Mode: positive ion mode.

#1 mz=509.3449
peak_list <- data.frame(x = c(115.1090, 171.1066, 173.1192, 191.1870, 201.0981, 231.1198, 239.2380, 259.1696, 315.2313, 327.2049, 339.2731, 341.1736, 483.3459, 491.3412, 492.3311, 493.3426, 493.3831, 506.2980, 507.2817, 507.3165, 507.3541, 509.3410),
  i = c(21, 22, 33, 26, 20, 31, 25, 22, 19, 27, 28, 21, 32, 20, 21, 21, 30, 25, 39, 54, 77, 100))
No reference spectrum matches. No confident formula. Retention time: 458 s.

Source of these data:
Source given for the study: environmental samples
Mass spectrometer: maXis
Study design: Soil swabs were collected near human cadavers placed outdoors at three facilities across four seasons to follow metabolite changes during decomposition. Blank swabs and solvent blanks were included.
Run details: treatment: cadaver decomposition; method: reverse phase C18, positive ESI, maXis II; material: soil swab near human cadaver; setting: temperate forest facility
Data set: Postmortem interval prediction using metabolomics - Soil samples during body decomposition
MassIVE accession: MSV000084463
